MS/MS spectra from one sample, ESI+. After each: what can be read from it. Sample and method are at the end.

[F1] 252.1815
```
	252.1817 100 <C12H22N5O+ precursor>
	218.1286 32
	193.1337 72 <C11H17N2O+ (loss of CH5N3)>
	175.1233 22 <C11H15N2+ (loss of CH7N3O)>
	163.1231 20 <C10H15N2+ (loss of C2H7N3O)>
	152.0704 25
	123.0916 35 <C7H11N2+>
	101.0597 29
	86.0966 19 <C5H12N+>
	84.0808 22 <C5H10N+>
```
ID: Best ion formula, uncertain: C12H22N5O+. Confidence 0.65. Eluted at 1.2 min.
Structure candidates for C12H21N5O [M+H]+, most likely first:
  Arglecin, CC(C)Cc1ncc(CCCNC(=N)N)[nH]c1=O 35%
  CC(C)C1C(=O)C(CCCNC(=N)N)=NC=C1N 19%
  none of these 46%

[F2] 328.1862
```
	328.1868 100 <C15H26N3O5+ precursor>
	282.1807 51 <C14H24N3O3+ (loss of CH2O2)>
	282.1091 15
	264.0978 14
	210.1130 10 <C11H16NO3+>
	192.1018 10 <C11H14NO2+>
	110.0713 34 <C5H8N3+>
	95.0605 8 <C5H7N2+>
	84.0809 12 <C5H10N+>
	70.0655 11 <C4H8N+>
```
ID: Ion C15H26N3O5+, likely [M+H]+ of C15H25N3O5; structure open. Class: Carboxylic acids and derivatives. Confidence 0.85. Eluted at 1.2 min.
Structure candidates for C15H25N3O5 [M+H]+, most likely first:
  O=C(CCCCCCC(O)CO)NC(Cc1cnc[nH]1)C(=O)O (in silico) 11%
  none of these 89%

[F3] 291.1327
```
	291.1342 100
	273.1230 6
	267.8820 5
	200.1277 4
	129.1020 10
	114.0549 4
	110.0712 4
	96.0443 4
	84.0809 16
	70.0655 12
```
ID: Tentative formulas, best first: C15H19N2O4+ (score 0.58, explains 82%). Top candidate: [M+H]+ of C15H18N2O4. If C15H19N2O4+: fragment formulas: 273.1230 C15H17N2O3+, 129.1020 C6H13N2O+, 114.0549 C5H8NO2+, 96.0443 C5H6NO+, 84.0809 C5H10N+, 70.0655 C4H8N+. Losses from the precursor: H2O to 273.1230. Eluted at 1.2 min.

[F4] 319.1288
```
	319.1291 44 <C16H19N2O5+ precursor>
	302.1203 9
	301.1176 100 <C16H17N2O4+ (loss of H2O)>
	273.0547 7
	257.0919 12 <C14H13N2O3+ (loss of C2H6O2)>
	229.0975 10 <C13H13N2O2+ (loss of C3H6O3)>
	173.1287 6
	84.0810 6 <C5H10N+>
	74.0603 6 <C3H8NO+>
	72.0810 12 <C4H10N+>
```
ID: Best ion formula, uncertain: C16H19N2O5+. A better scan would help confirm this. Confidence 0.79. Eluted at 1.2 min.
Structure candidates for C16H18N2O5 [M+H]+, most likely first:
  OCc1cc2c([nH]c3ccccc32)c(C(O)C(O)C(O)CO)n1 7%
  1-(1H-perimidin-2-yl)pentane-1,2,3,4,5-pentol, OCC(O)C(O)C(O)C(O)C1=Nc2cccc3cccc(c23)N1 3%
  none of these 90%

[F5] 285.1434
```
	285.1452 100 <C13H21N2O5+ precursor>
	267.1337 39 <C13H19N2O4+ (loss of H2O)>
	258.0284 15
	249.1230 20 <C13H17N2O3+ (loss of 2 H2O)>
	231.1127 17 <C13H15N2O2+ (loss of 3 H2O)>
	203.1178 23 <C12H15N2O+ (loss of CH6O4)>
	86.0965 19 <C5H12N+>
	84.0807 40 <C5H10N+>
	72.0812 16 <C4H10N+>
	70.0654 42 <C4H8N+>
```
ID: Best ion formula, uncertain: C13H21N2O5+. Confidence 0.82. Eluted at 1.2 min.

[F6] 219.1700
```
	196.9394 51
	195.9433 46
	174.1128 70 <C8H16NO3+ (loss of C2H7N)>
	172.9532 70
	156.1020 100 <C8H14NO2+ (loss of C2H9NO)>
	154.9419 39
	120.0807 19 <C8H10N+ (loss of C2H13NO3)>
	114.0913 17 <C6H12NO+>
	86.0965 55 <C5H12N+>
	84.0809 47 <C5H10N+>
```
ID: Best ion formula, uncertain: C10H23N2O3+. This ion alone may not settle the call. Confidence 0.63. Eluted at 1.2 min.

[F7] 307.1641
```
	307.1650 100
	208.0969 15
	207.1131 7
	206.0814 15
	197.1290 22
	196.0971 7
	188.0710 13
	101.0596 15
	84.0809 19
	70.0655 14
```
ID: Tentative formulas, best first: C16H23N2O4+ (score 0.26, explains 90%). Low-mass fragments fit 84.0809 C5H10N+, 70.0655 C4H8N+. Eluted at 1.2 min.

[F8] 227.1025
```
	227.1030 75 <C10H15N2O4+ precursor>
	210.1121 39
	210.0764 100 <C10H12NO4+ (loss of NH3)>
	209.0926 36 <C10H13N2O3+ (loss of H2O)>
	181.0977 20 <C9H13N2O2+ (loss of CH2O2)>
	180.1137 16
	163.9401 16
	126.0549 13 <C6H8NO2+>
	86.0965 22 <C5H12N+>
	84.0809 12 <C5H10N+>
```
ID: Ion C10H15N2O4+, likely [M+H]+ of C10H14N2O4; structure open. Confidence 0.85. Eluted at 1.3 min.
Structure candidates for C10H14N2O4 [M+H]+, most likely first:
  Porphobilinogen, NCc1[nH]cc(CCC(=O)O)c1CC(=O)O 25%
  5-amino-2-(furan-2-ylmethylamino)-5-oxopentanoic acid, NC(=O)CCC(NCc1ccco1)C(=O)O 4%
  none of these 71%

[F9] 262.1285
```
	220.1180 75 <C9H18NO5+ (loss of C2H2O)>
	202.1075 91 <C9H16NO4+ (loss of C2H4O2)>
	197.1284 42
	184.0969 38 <C9H14NO3+ (loss of C2H6O3)>
	156.1021 91 <C8H14NO2+>
	144.1025 50 <C7H14NO2+>
	120.0807 35 <C8H10N+>
	104.0529 100
	84.0808 38 <C5H10N+>
	70.0654 37 <C4H8N+>
```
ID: Ion C11H20NO6+, likely [M+H]+ of C11H19NO6; structure open. Class: Carboxylic acids and derivatives. Confidence 0.96. Eluted at 1.3 min.

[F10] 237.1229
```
	237.1232 7 <C12H17N2O3+ precursor>
	213.9228 13
	196.0943 7
	192.1014 12 <C11H14NO2+ (loss of CH3NO)>
	137.1073 17 <C8H13N2+>
	120.0809 100 <C8H10N+>
	101.0599 13 <C5H9O2+>
	86.0965 7 <C5H12N+>
	84.0809 6 <C5H10N+>
	55.0547 6 <C4H7+>
```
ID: Ion C12H17N2O3+, likely [M+H]+ of C12H16N2O3; structure open. Confidence 0.90. Eluted at 1.3 min.

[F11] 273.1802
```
	250.9388 10
	232.9282 14
	228.1230 12 <C11H18NO4+ (loss of C2H7N)>
	210.1127 100 <C11H16NO3+ (loss of C2H9NO)>
	166.0858 8
	129.1025 8 <C6H13N2O+>
	100.0756 11 <C5H10NO+>
	86.0968 13 <C5H12N+>
	84.0809 17 <C5H10N+>
	72.0811 10 <C4H10N+>
```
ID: Best ion formula, uncertain: C13H25N2O4+. Confidence 0.71. Eluted at 1.3 min.

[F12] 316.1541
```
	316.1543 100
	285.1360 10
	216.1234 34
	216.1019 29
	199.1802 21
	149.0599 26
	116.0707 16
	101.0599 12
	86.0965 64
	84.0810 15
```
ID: Tentative formulas, best first: C18H22NO4+ (score 0.69, explains 76%). If C18H22NO4+: fragment formulas: 216.1234 C10H18NO4+, 216.1019 C13H14NO2+, 149.0599 C9H9O2+, 116.0707 C5H10NO2+, 101.0599 C5H9O2+, 86.0965 C5H12N+, 84.0810 C5H10N+. Eluted at 1.3 min.

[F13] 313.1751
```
	313.1754 100 <C15H25N2O5+ precursor>
	198.0760 5 <C9H12NO4+>
	182.0805 5 <C9H12NO3+>
	170.0811 10 <C8H12NO3+>
	140.0683 12
	134.0963 10 <C9H12N+>
	104.0528 11
	86.0965 5 <C5H12N+>
	84.0810 14 <C5H10N+>
	70.0653 20 <C4H8N+>
```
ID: Best ion formula, uncertain: C15H25N2O5+. Confidence 0.59. Eluted at 1.4 min.

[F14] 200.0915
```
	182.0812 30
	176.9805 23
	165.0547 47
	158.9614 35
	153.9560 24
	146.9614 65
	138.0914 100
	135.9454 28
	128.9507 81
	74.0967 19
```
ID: Best ion formula, uncertain: C9H14NO4+. The call may need more than this one scan. Some main peaks are unassigned, so the spectrum may be mixed. Eluted at 1.4 min.

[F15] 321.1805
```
	321.1820 100 <C17H25N2O4+ precursor>
	303.1411 41
	261.1583 18
	235.1081 82 <C12H15N2O3+ (loss of C5H10O)>
	203.0929 18
	182.1179 20 <C10H16NO2+>
	175.0867 63 <C10H11N2O+>
	86.0966 17 <C5H12N+>
	84.0808 51 <C5H10N+>
	70.0654 47 <C4H8N+>
```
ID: Best ion formula, uncertain: C17H25N2O4+. This ion alone may not settle the call. Confidence 0.60. Eluted at 1.4 min.

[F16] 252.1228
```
	252.1229 100 <C13H18NO4+ precursor>
	228.9134 15
	200.9188 15
	152.0706 45 <C8H10NO2+>
	130.0863 18 <C6H12NO2+>
	129.1021 16
	123.0916 48
	101.0596 21 <C5H9O2+>
	86.0965 42 <C5H12N+>
	84.0807 31 <C5H10N+>
```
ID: Best ion formula, uncertain: C13H18NO4+. Confidence 0.57. Eluted at 1.4 min.

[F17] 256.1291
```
	256.1299 25 <C11H18N3O4+ precursor>
	238.1062 17
	232.9281 18
	211.1081 25 <C10H15N2O3+ (loss of CH3NO)>
	138.0544 9 <C7H8NO2+>
	101.0595 13 <C5H9O2+>
	89.0596 6 <C4H9O2+>
	86.0965 11 <C5H12N+>
	84.0807 15 <C5H10N+>
	70.0655 100 <C4H8N+>
```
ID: Best ion formula, uncertain: C11H18N3O4+. A better scan would help confirm this. Confidence 0.88. Eluted at 1.4 min.

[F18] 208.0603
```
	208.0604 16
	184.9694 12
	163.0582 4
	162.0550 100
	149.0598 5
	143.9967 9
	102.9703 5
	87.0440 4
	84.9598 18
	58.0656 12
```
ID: Reads as calcium adduct ion (CaC4H14N3O4+). Confidence 0.60. Eluted at 1.5 min.

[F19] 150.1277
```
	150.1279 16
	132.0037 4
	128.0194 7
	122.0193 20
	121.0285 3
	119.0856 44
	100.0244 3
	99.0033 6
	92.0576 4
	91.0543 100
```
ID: Tentative formulas, best first: C10H16N+ (score 0.48, explains 40%). Losses from the precursor: CH5N to 119.0856, C3H9N to 91.0543. Low-mass fragments fit 119.0856 C9H11+, 91.0543 C7H7+. Eluted at 1.5 min.

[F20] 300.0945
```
	300.0948 100 <C13H15N3NaO4+ precursor>
	283.1750 10
	177.1122 6
	157.1339 12
	133.0860 15
	116.0706 29 <C5H10NO2+>
	89.0598 30 <C4H9O2+>
	86.0966 15 <C5H12N+>
	84.0808 6 <C5H10N+>
	70.0655 15 <C4H8N+>
```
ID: Ion C13H15N3NaO4+, likely [M+Na]+ of C13H15N3O4; structure open. This ion alone may not settle the call. Confidence 0.81. Eluted at 1.5 min.

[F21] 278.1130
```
	278.1135 100 <C13H16N3O4+ precursor>
	260.1028 30 <C13H14N3O3+ (loss of H2O)>
	232.1089 9 <C12H14N3O2+ (loss of CH2O2)>
	218.0479 8
	186.0220 34
	176.0708 6 <C10H10NO2+>
	149.0238 7 <C8H5O3+>
	141.0660 16 <C6H9N2O2+>
	132.0806 6 <C9H10N+>
	120.0444 8 <C7H6NO+>
```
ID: Ion C13H16N3O4+, likely [M+H]+ of C13H15N3O4; structure open. Confidence 0.78. Eluted at 1.5 min.

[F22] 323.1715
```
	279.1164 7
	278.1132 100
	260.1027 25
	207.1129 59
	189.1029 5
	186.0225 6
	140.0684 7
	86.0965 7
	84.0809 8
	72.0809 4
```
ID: Tentative formulas, best first: C15H23N4O4+ (score 0.15, explains 77%). Losses from the precursor: C2H7N to 278.1132. Low-mass fragments fit 86.0965 C5H12N+, 84.0809 C5H10N+. Eluted at 1.5 min.

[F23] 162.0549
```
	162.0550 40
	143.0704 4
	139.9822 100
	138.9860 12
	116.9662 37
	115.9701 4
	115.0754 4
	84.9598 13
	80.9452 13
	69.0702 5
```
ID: Ion formula C9H8NO2+; adduct and structure open. May be an in-source fragment. Some main peaks are unassigned, so the spectrum may be mixed. Eluted at 1.5 min.

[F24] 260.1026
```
	260.1042 54 <C13H14N3O3+ precursor>
	232.1078 30 <C12H14N3O2+ (loss of CO)>
	188.0709 77 <C11H10NO2+ (loss of C2H4N2O)>
	186.0221 100
	170.0601 47 <C11H8NO+ (loss of C2H6N2O2)>
	142.1229 24
	141.0658 81 <C6H9N2O2+>
	120.0444 32 <C7H6NO+>
	86.0966 36
	84.0811 20 <C5H10N+>
```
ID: Ion formula C13H14N3O3+; adduct and structure open. This ion alone may not settle the call. Confidence 0.94. Eluted at 1.5 min.

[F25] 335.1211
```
	335.1217 100 <C14H20N2NaO6+ precursor>
	317.1493 2
	275.1005 22 <C12H16N2NaO4+ (loss of C2H4O2)>
	219.1495 8
	120.0810 13 <C8H10N+>
	116.0710 2 <C5H10NO2+>
	84.0810 4 <C5H10N+>
	72.0811 9 <C4H10N+>
	70.0652 6 <C4H8N+>
	55.0548 2 <C4H7+>
```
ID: Best ion formula, uncertain: C14H20N2NaO6+. This ion alone may not settle the call. Confidence 0.66. Eluted at 1.6 min.

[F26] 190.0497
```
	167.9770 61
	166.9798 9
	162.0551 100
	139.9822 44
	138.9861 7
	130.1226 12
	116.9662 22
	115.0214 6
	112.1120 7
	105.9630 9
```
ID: [M+H]+ of C10H7NO3, probably Kynurenic acid, O=C(O)c1cc(=O)c2ccccc2[nH]1. Some main peaks are unassigned, so the spectrum may be mixed. Eluted at 1.6 min.

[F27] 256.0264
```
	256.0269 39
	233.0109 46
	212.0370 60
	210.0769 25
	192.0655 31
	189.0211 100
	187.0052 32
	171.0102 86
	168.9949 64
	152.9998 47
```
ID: Reads as iron adduct ion (FeC9H14NO4+). Confidence 0.75. Eluted at 1.6 min.

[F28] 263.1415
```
	263.1389 24
	245.1285 7
	235.0487 11
	217.0388 20
	215.1389 7 <C10H19N2O3+ (loss of CH4S)>
	197.0288 10
	188.0707 9
	104.0529 100 <C4H10NS+>
	86.0964 8 <C5H12N+>
	56.0499 33 <C3H6N+>
```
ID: Ion C11H23N2O3S+, likely [M+H]+ of C11H22N2O3S; structure open. Class: Carboxylic acids and derivatives. Confidence 0.94. Eluted at 1.6 min.
Structure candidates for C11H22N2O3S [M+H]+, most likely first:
  Met-Leu, CSCCC(N)C(=O)NC(CC(C)C)C(=O)O 20%
  methionylisoleucine, CCC(C)C(NC(=O)C(N)CCSC)C(=O)O 17%
  none of these 63%

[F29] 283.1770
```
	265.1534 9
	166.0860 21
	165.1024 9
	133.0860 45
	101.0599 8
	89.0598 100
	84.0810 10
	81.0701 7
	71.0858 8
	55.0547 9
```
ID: Low-mass fragments fit 165.1024 C9H13N2O+, 133.0860 C6H13O3+, 89.0598 C4H9O2+, 84.0810 C5H10N+, 81.0701 C6H9+, 71.0858 C5H11+, 55.0547 C4H7+. Eluted at 1.6 min.

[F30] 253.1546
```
	253.1543 100 <C13H21N2O3+ precursor>
	236.0917 21
	235.1439 74 <C13H19N2O2+ (loss of H2O)>
	224.1520 29 <C12H20N2O2+•>
	224.1157 27 <C11H16N2O3+•>
	194.1157 38
	192.1020 20 <C11H14NO2+ (loss of C2H7NO)>
	123.0920 17 <C7H11N2+>
	101.0597 17 <C5H9O2+>
	84.0810 22 <C5H10N+>
```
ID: Best ion formula, uncertain: C13H21N2O3+. Confidence 0.61. Eluted at 1.6 min.

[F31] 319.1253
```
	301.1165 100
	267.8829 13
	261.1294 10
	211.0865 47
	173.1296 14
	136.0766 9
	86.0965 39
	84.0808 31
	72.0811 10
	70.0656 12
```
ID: Tentative formulas, best first: C14H20N2NaO5+ (score 0.31, explains 80%). Low-mass fragments fit 86.0965 C5H12N+, 84.0808 C5H10N+, 72.0811 C4H10N+, 70.0656 C4H8N+. Eluted at 1.6 min.

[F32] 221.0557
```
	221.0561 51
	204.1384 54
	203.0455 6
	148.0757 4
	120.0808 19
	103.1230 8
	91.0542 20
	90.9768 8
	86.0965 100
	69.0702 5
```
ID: Low-mass fragments fit 91.0542 C7H7+. Eluted at 1.6 min.

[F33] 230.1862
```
	212.1283 13
	186.1318 6
	185.1286 100 <C9H17N2O2+ (loss of C2H7N)>
	168.1023 6
	146.0962 4
	144.0809 14
	126.0914 55 <C7H12NO+>
	121.0648 4 <C8H9O+>
	86.0966 6 <C5H12N+>
	83.0856 9 <C6H11+>
```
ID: Best ion formula, uncertain: C11H24N3O2+. Confidence 0.82. Eluted at 1.6 min.

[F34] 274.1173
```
	250.9377 8
	232.9276 14
	215.0819 100 <C12H11N2O2+ (loss of C2H5NO)>
	202.0859 13 <C12H12NO2+ (loss of C2H4N2O)>
	201.1018 8 <C12H13N2O+ (loss of C2H3NO2)>
	184.0755 18 <C12H10NO+ (loss of C2H6N2O2)>
	169.0761 21 <C11H9N2+>
	159.0922 12 <C10H11N2+>
	119.0162 15
	84.0807 9 <C5H10N+>
```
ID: Ion C14H16N3O3+, likely [M+H]+ of C14H15N3O3; structure open. Confidence 0.75. Eluted at 1.6 min.
Structure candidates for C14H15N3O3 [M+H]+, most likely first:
  NC(=O)CC1NC(C(=O)O)Cc2c1[nH]c1ccccc21 (in silico) 12%
  none of these 88%

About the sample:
Organism or sample type: Homo sapiens
Acquired on: Q Exactive
Method: C18 RP UHPLC positive, Q Exactive
Treatment: stored dry (no buffer)
Material: stool
Project: Neurogerm Core buffer-stored samples.
Keywords: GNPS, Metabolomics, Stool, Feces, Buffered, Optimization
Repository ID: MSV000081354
